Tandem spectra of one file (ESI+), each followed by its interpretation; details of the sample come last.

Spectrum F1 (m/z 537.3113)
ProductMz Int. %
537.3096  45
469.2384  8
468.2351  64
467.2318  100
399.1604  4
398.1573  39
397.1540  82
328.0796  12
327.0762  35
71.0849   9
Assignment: Tentatively tris[4-(2-methylbutan-2-yl)phenyl] phosphate, CCC(C)(C)c1ccc(OP(=O)(Oc2ccc(C(C)(C)CC)cc2)Oc2ccc(C(C)(C)CC)cc2)cc1 or a related isomer (C33H45O4P, [M+H]+). Retention 11.7 min.
Annotated peaks: 71.0849 C5H11+; 327.0762 C18H16O4P+; 397.1540 C23H26O4P+; 467.2318 C28H36O4P+ (C5H10 lost); 537.3096 precursor
Structure candidates for C33H45O4P [M+H]+, most likely first: tris[4-(2-methylbutan-2-yl)phenyl] phosphate, CCC(C)(C)c1ccc(OP(=O)(Oc2ccc(C(C)(C)CC)cc2)Oc2ccc(C(C)(C)CC)cc2)cc1 0.42; tris[2-(2-methylbutan-2-yl)phenyl] phosphate, CCC(C)(C)c1ccccc1OP(=O)(Oc1ccccc1C(C)(C)CC)Oc1ccccc1C(C)(C)CC 0.10; something else 0.48

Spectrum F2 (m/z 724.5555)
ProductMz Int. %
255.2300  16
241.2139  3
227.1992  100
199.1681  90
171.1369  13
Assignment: Tentatively CCCCCCCCCCCC(=O)OCCOCCOCCOCCOCCOCCOCCOCCOC(=O)CCCCCCCCC or a related isomer (C38H74O11, [M+NH4]+). Retention 11.5 min.
Annotated peaks: 171.1369 C10H19O2+; 199.1681 C12H23O2+; 227.1992 C14H27O2+; 255.2300 C16H31O2+
Structure candidates for C38H74O11 [M+NH4]+, most likely first: CCCCCCCCCCCC(=O)OCCOCCOCCOCCOCCOCCOCCOCCOC(=O)CCCCCCCCC 0.56; something else 0.44

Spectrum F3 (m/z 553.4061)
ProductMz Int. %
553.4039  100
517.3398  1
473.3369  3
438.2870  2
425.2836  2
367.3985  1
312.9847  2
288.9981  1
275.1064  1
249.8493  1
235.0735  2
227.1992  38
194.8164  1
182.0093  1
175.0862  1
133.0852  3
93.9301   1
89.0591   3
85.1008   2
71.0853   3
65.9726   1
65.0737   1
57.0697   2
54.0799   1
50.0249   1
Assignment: Ion formula probably C30H58NaO7+. Another ion of the same compound would help confirm this. Retention 11.3 min.
Annotated peaks: 57.0697 C4H9+; 71.0853 C5H11+; 85.1008 C6H13+; 227.1992 C14H27O2+; 425.2836 C22H42NaO6+; 553.4039 precursor

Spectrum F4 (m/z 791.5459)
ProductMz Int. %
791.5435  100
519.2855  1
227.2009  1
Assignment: The ion is C40H80NaO13+. Another ion of the same compound would help confirm this. Retention 11.2 min.

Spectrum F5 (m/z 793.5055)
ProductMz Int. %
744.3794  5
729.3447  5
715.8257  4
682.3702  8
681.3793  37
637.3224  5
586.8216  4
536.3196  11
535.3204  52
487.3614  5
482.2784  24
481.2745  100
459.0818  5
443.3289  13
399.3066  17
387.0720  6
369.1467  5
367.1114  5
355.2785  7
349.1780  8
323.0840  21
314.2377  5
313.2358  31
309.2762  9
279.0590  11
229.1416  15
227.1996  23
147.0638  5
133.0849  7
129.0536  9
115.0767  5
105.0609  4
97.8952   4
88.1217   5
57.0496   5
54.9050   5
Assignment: Ion formula probably C42H74NaO12+. Retention 11.4 min.
Annotated peaks: 129.0536 C6H9O3+; 147.0638 C6H11O4+; 227.1996 C14H27O2+; 229.1416 C12H21O4+; 309.2762 C20H37O2+; 313.2358 C18H33O4+; 349.1780 C23H25O3+; 355.2785 C19H40NaO4+; 369.1467 C25H21O3+; 535.3204 C28H48NaO8+; 681.3793 C34H58NaO12+
Structure candidates for C42H74O12 [M+Na]+, most likely first: CCCCC(CC)COC(=O)CCCCC(=O)OCC(C)COC(=O)CCCCC(=O)OCC(C)COC(=O)CCCCC(=O)OCC(CC)CCCC (in silico) 0.11; something else 0.89

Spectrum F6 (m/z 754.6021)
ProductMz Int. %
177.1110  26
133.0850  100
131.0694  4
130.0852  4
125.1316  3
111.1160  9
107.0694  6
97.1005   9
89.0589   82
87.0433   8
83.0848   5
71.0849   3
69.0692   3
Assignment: Ion C40H84NO11+, likely [M+NH4]+ of C40H80O11; structure open. Retention 11.4 min.
Annotated peaks: 83.0848 C6H11+; 87.0433 C4H7O2+; 97.1005 C7H13+; 107.0694 C4H11O3+; 111.1160 C8H15+; 131.0694 C6H11O3+
Structure candidates, most likely first: CCCCCCCCC=CCCCCCCCCCCOCCOCCOCCOCCOCCOCCOCCOCCOCCOCCO as [M+NH4]+ (in silico) 0.04; CC(=CCOCCOCCOCCOCCOCCOCCOCCOCCOCCOCCO)CCCC(C)CCCC(C)CCCC(C)C as [M+NH4]+ (in silico) 0.04; CCCCCCCCCCCCCCCCCCOCCOCCOCCOCCOCCOCCOCCOCCOCCOCCOCCN as [M+H]+ 0.03; something else 0.89

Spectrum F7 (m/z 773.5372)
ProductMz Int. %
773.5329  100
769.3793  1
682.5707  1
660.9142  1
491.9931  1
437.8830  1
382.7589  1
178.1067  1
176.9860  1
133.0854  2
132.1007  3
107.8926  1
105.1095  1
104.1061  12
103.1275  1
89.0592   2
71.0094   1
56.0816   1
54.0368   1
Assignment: Ion formula probably C40H78NaO12+. Another ion of the same compound would help confirm this. Retention 11.4 min.

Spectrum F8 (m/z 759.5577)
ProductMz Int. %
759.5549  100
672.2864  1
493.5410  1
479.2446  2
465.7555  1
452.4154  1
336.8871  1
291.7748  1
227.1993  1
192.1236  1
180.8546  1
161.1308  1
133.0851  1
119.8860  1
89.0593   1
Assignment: Ion formula probably C40H80NaO11+. Another ion of the same compound would help confirm this. Retention 11.4 min.

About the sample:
Source given for the study: environmental samples
Mass spectrometer: LTQ Orbitrap Elite
Sample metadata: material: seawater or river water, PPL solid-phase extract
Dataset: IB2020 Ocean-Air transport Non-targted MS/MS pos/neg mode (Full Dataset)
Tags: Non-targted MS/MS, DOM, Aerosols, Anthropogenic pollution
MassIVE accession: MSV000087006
